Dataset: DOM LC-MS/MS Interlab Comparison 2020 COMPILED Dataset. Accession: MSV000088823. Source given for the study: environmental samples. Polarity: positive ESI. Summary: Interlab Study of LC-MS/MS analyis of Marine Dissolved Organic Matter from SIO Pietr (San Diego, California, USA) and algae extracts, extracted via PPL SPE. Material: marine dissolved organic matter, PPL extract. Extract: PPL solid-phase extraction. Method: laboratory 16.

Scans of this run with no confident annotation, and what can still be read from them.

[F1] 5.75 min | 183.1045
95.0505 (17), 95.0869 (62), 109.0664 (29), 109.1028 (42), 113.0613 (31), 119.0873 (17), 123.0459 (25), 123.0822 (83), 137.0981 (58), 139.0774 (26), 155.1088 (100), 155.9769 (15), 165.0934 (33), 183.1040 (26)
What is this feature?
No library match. No confident formula. Mass differences fit H2O to 165.0934, CO to 155.1088, CH2O2 to 137.0981, CH2O2 + H2O to 119.0873.

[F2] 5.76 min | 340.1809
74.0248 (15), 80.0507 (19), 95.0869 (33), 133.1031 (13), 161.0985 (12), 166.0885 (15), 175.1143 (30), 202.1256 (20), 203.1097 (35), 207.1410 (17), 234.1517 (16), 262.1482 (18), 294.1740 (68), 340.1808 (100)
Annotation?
Likely calcium adduct ion: CaC16H30NO4+. (p = 0.54)

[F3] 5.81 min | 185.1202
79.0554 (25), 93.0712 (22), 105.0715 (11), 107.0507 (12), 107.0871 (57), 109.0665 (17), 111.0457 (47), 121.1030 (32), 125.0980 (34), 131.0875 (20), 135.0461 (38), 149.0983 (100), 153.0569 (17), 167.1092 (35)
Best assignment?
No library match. No confident formula. Mass differences fit H2O to 167.1092, 2 H2O to 149.0983, C2H4O2 to 125.0980, CH2O2 + H2O to 121.1030.

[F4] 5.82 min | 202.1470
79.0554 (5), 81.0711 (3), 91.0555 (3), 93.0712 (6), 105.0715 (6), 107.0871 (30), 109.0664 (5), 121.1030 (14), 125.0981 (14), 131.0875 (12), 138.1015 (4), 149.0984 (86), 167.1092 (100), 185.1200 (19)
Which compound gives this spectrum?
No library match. No confident formula. Mass differences fit NH3 to 185.1200, H2O + NH3 to 167.1092.

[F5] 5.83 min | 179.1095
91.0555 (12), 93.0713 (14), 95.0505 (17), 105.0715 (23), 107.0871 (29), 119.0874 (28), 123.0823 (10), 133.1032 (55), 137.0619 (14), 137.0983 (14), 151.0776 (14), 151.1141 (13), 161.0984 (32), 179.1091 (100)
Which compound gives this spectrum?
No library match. No confident formula. Mass differences fit H2O to 161.0984, C2H2O to 137.0983, CH2O2 to 133.1032, C2H4O2 to 119.0874.

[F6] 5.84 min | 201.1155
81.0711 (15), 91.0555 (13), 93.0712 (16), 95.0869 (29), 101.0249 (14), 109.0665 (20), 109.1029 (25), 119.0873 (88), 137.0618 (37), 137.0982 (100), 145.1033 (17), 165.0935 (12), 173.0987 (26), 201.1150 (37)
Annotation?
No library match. No confident formula. Mass differences fit 2 H2O to 165.0935.

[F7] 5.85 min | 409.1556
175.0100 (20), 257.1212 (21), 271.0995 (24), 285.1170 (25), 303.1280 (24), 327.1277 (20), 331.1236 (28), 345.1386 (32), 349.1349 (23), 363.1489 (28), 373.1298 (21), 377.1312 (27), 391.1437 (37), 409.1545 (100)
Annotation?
Likely calcium adduct ion: CaC14H31N3O6S+. (p = 0.60)

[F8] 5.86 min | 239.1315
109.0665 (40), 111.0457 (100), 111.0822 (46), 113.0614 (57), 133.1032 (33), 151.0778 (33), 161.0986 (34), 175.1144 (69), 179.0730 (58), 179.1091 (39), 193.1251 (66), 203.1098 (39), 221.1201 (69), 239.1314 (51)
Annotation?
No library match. No confident formula. Mass differences fit H2O to 221.1201, 2 H2O to 203.1098, CH2O2 to 193.1251, CH2O2 + H2O to 175.1144.

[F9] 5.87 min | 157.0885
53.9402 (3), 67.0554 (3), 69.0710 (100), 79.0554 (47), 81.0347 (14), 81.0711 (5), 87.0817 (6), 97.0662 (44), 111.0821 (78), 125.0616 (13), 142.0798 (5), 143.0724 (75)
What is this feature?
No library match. No confident formula. Mass differences fit CH4O to 125.0616, CH2O2 to 111.0821, C2H4O2 to 97.0662.

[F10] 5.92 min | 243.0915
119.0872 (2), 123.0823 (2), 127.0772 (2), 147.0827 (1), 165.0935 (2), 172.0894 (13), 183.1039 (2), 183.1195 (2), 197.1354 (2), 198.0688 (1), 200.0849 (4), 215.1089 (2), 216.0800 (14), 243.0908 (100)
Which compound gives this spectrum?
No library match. No confident formula. Mass differences fit HCN to 216.0800, HNCO to 200.0849, CH3NO to 198.0688.

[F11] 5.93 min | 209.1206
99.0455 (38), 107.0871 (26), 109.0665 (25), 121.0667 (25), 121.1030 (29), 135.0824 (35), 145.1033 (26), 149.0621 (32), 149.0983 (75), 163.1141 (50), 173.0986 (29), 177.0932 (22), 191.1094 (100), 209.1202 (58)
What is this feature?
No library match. No confident formula. Mass differences fit H2O to 191.1094, 2 H2O to 173.0986, CH2O2 to 163.1141, C2H4O2 to 149.0983.

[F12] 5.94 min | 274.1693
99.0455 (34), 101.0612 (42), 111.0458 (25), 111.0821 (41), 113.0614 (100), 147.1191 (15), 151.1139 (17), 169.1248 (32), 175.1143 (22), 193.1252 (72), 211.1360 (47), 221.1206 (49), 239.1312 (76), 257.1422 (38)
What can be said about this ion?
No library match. No confident formula. Mass differences fit NH3 to 257.1422, H2O + NH3 to 239.1312.

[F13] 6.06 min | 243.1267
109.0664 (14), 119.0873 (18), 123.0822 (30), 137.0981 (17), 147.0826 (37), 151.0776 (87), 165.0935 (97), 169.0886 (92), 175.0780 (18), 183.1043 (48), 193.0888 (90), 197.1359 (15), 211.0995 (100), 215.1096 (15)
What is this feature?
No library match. No confident formula. Mass differences fit CH4O to 211.0995, C2H4O2 to 183.1043.

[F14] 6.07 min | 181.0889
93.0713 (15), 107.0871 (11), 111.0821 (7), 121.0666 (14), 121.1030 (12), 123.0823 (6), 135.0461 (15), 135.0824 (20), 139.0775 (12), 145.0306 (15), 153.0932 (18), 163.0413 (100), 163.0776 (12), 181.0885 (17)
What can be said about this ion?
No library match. No confident formula. Mass differences fit CO to 153.0932, CH2O2 to 135.0824, C2H6O to 135.0461, C2H4O2 to 121.0666.

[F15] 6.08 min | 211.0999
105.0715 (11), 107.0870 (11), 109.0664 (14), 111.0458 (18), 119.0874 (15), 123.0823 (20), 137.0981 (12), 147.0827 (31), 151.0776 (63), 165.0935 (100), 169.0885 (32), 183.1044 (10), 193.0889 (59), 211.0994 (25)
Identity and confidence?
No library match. No confident formula. Mass differences fit H2O to 193.0889, C2H2O to 169.0885, CH2O2 to 165.0935, C2H4O2 to 151.0776.
